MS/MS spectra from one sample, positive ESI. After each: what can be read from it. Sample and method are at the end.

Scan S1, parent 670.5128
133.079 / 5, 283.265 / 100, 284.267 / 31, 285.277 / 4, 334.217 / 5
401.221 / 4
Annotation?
[M+NH4]+ of C34H68O11; a weak lead is CCCCCCCCCCCCCCCC(=O)OCCOCCOCCOCCOCCOCCOCCOCCOCCO or something close to it. Class: Fatty Acyls. Estimated probability 0.69. RT 513 s.
Peak formulas, by exact mass: m/z 283.265 C18H35O2+; m/z 285.277 C18H37O2+; m/z 334.217 C23H28NO+
Structure candidates for C34H68O11 [M+NH4]+, most likely first: CCCCCCCCCCCCCCCC(=O)OCCOCCOCCOCCOCCOCCOCCOCCOCCO 69%; none of these 31%

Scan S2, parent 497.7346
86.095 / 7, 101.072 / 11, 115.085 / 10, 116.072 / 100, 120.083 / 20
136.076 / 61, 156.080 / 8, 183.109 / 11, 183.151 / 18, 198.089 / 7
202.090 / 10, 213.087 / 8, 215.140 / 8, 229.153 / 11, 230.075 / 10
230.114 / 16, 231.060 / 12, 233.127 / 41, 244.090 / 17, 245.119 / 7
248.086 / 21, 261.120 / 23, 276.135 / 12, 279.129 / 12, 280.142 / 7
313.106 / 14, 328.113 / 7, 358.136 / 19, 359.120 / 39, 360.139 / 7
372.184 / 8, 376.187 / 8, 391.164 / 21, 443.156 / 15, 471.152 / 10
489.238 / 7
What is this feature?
Fragments with one fitting formula: 116.072 C5H10NO2+, 115.085 C5H11N2O+, 101.072 C4H9N2O+, 86.095 C5H12N+. No confident formula. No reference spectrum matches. RT 227 s.

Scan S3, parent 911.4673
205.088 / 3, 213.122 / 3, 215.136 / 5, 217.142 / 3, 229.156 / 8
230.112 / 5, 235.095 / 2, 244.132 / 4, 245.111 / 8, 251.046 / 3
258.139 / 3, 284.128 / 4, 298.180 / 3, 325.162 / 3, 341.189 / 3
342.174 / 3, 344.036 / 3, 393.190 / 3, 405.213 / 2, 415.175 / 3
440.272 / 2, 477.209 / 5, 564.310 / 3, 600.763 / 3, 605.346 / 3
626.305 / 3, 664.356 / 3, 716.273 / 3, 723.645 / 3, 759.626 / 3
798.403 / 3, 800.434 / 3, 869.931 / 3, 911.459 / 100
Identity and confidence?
[M+Na]+ of C46H64N8O10; a weak lead is CCC(C)C(NC(=O)C1CCCN1C(=O)CNC(=O)C1CCCN1C(=O)C(Cc1ccccc1)NC(=O)C1CCCN1C(=O)C(Cc1ccc(O)cc1)NC(=O)C(N)C(C)C)C(=O)O or something close to it. Class: Carboxylic acids and derivatives. Another ion of the same compound would help confirm this. Estimated probability 0.50. RT 244 s.
Peak formulas, by exact mass: m/z 205.088 C12H13O3+; m/z 258.139 C6H20N5O6+; m/z 911.459 C46H64N8NaO10+ precursor

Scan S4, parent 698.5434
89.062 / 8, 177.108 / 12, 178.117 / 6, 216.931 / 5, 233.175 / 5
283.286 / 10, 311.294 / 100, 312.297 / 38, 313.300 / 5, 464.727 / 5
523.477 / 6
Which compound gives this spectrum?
Likely CCCCCCCCCCCCCCCCCC(=O)OCCOCCOCCOCCOCCOCCOCCOCCOCCO or a close isomer (C36H72O11, [M+NH4]+). Class: Fatty Acyls. Estimated probability 0.71. RT 557 s.
Peak formulas, by exact mass: m/z 233.175 C12H25O4+; m/z 311.294 C20H39O2+; m/z 523.477 C33H63O4+
Structure candidates for C36H72O11 [M+NH4]+, most likely first: CCCCCCCCCCCCCCCCCC(=O)OCCOCCOCCOCCOCCOCCOCCOCCOCCO 71%; none of these 29%

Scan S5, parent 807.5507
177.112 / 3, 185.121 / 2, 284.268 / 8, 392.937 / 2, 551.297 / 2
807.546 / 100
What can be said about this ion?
[M+Na]+ of C40H80O14; a weak lead is CCCCCCCCCCCCCCCC(=O)OCCOCCOCCOCCOCCOCCOCCOCCOCCOCCOCCOCCO or something close to it. Another ion of the same compound would help confirm this. Estimated probability 0.57. RT 506 s.
Peak formulas, by exact mass: m/z 177.112 C8H17O4+; m/z 807.546 C40H80NaO14+ precursor

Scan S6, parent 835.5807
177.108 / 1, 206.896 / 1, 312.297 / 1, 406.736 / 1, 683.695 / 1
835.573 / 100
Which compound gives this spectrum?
Tentative composition C42H84NaO14+. Another ion of the same compound would help confirm this. RT 551 s.

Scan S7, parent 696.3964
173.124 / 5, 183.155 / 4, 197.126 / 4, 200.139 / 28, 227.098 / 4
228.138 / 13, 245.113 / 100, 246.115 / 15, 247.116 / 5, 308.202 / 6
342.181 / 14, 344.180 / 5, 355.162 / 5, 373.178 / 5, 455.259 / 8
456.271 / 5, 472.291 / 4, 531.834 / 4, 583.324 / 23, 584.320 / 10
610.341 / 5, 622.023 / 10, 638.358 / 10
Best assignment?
No confident formula. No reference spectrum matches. RT 261 s.

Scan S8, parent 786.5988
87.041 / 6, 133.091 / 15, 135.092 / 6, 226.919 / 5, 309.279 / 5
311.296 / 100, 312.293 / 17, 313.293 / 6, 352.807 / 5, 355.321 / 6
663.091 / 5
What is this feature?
[M+NH4]+ of C40H80O13; a weak lead is CCCCCCCCCCCCCCCCCC(=O)OCCOCCOCCOCCOCCOCCOCCOCCOCCOCCOCCO or something close to it. Estimated probability 0.65. RT 554 s.
Peak formulas, by exact mass: m/z 309.279 C20H37O2+; m/z 311.296 C20H39O2+; m/z 312.293 C19H38NO2+; m/z 355.321 C22H43O3+
Structure candidates for C40H80O13 [M+NH4]+, most likely first: CCCCCCCCCCCCCCCCCC(=O)OCCOCCOCCOCCOCCOCCOCCOCCOCCOCCOCCO 65%; none of these 35%

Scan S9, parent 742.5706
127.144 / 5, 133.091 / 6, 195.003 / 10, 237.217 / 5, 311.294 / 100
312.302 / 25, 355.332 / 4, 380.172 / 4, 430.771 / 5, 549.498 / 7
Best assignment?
[M+NH4]+ of C38H76O12; a weak lead is CCCCCCCCCCCCCCCCCC(=O)OCCOCCOCCOCCOCCOCCOCCOCCOCCOCCO or something close to it. Class: Fatty Acyls. Estimated probability 0.66. RT 556 s.
Peak formulas, by exact mass: m/z 311.294 C20H39O2+; m/z 355.332 C26H43+
Structure candidates for C38H76O12 [M+NH4]+, most likely first: CCCCCCCCCCCCCCCCCC(=O)OCCOCCOCCOCCOCCOCCOCCOCCOCCOCCO 66%; none of these 34%

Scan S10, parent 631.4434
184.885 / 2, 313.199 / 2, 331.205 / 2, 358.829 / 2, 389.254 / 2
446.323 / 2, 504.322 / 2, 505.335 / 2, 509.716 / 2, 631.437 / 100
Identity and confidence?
[M+Na]+ of C32H64O10; a weak lead is CCCCCCCCCCCCCCCC(=O)OCCOCCOCCOCCOCCOCCOCCOCCO or something close to it. Another ion of the same compound would help confirm this. Estimated probability 0.54. RT 514 s.

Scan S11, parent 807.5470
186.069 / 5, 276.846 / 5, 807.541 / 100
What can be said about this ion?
[M+Na]+ of C40H80O14; a weak lead is CCCCCCCCCCCCCCCC(=O)OCCOCCOCCOCCOCCOCCOCCOCCOCCOCCOCCOCCO or something close to it. Class: Fatty Acyls. Another ion of the same compound would help confirm this. Estimated probability 0.67. RT 504 s.

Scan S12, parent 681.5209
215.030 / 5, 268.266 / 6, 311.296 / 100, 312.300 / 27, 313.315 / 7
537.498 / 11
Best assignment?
Ion C36H73O11+, likely [M+H]+ of C36H72O11; structure open. This scan alone may not settle the call. Estimated probability 0.72. RT 557 s.
Peak formulas, by exact mass: m/z 311.296 C20H39O2+
Structure candidates for C36H72O11 [M+H]+, most likely first: CCCCCCCCCCCCCCCCCC(=O)OCCOCCOCCOCCOCCOCCOCCOCCOCCO 47%; none of these 53%

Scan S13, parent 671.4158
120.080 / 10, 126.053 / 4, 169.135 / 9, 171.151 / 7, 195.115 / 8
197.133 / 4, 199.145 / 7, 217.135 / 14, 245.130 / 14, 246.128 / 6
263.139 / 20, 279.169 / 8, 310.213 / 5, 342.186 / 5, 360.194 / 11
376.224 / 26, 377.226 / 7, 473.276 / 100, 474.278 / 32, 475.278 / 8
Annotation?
[M+H]+ of C35H54N6O7; a weak lead is CC(C)CC(NC(=O)C(Cc1ccccc1)NC(=O)C1CCCN1C(=O)C1CCCN1C(=O)C(NC(=O)C(N)C(C)C)C(C)C)C(=O)O or something close to it. Class: Polypeptides. Estimated probability 0.57. RT 243 s.
Peak formulas, by exact mass: m/z 120.080 C8H10N+; m/z 169.135 C9H17N2O+; m/z 171.151 C9H19N2O+; m/z 197.133 C15H17+; m/z 199.145 C10H19N2O2+; m/z 217.135 C13H17N2O+; m/z 246.128 C18H16N+; m/z 263.139 C14H19N2O3+; m/z 310.213 C16H28N3O3+
Structure candidates for C35H54N6O7 [M+H]+, most likely first: CC(C)CC(NC(=O)C(Cc1ccccc1)NC(=O)C1CCCN1C(=O)C1CCCN1C(=O)C(NC(=O)C(N)C(C)C)C(C)C)C(=O)O 57%; CCC(C)C(NC(=O)C(Cc1ccccc1)NC(=O)C1CCCN1C(=O)C1CCCN1C(=O)C(NC(=O)C(N)C(C)C)C(C)C)C(=O)O (in silico) 5%; none of these 38%

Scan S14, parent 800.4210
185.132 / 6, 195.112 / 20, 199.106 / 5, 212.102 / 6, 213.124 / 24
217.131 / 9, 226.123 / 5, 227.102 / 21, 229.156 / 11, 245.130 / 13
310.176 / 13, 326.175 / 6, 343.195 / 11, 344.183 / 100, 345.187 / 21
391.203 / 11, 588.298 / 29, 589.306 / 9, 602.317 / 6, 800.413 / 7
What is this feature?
Ion C39H58N7O11+, likely [M+H]+ of C39H57N7O11; structure open. Class: Carboxylic acids and derivatives. Estimated probability 0.90. RT 232 s.
Peak formulas, by exact mass: m/z 185.132 C14H17+; m/z 213.124 C10H17N2O3+; m/z 217.131 C8H17N4O3+; m/z 245.130 C14H17N2O2+; m/z 800.413 C39H58N7O11+ precursor

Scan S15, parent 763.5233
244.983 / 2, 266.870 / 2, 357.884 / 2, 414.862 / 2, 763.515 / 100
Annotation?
Tentative composition C38H76NaO13+. This scan alone may not settle the call. RT 507 s.

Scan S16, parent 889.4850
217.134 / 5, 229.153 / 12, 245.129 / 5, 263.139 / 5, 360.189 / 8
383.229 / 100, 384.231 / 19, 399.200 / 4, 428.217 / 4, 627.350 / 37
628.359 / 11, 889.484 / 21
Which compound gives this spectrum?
[M+H]+ of C46H64N8O10; a weak lead is CCC(C)C(NC(=O)C1CCCN1C(=O)CNC(=O)C1CCCN1C(=O)C(Cc1ccccc1)NC(=O)C1CCCN1C(=O)C(Cc1ccc(O)cc1)NC(=O)C(N)C(C)C)C(=O)O or something close to it. Class: Carboxylic acids and derivatives. Estimated probability 0.51. RT 242 s.
Peak formulas, by exact mass: m/z 217.134 C13H17N2O+; m/z 889.484 C46H65N8O10+ precursor
Structure candidates for C46H64N8O10 [M+H]+, most likely first: CCC(C)C(NC(=O)C1CCCN1C(=O)CNC(=O)C1CCCN1C(=O)C(Cc1ccccc1)NC(=O)C1CCCN1C(=O)C(Cc1ccc(O)cc1)NC(=O)C(N)C(C)C)C(=O)O 38%; none of these 62%

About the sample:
Mass spectrometer: maXis
Treatment: Glycocholic acid
Time: 6 h
Setting: bioreactor
Project: Bile Acid Bioreactor Samples
Accession: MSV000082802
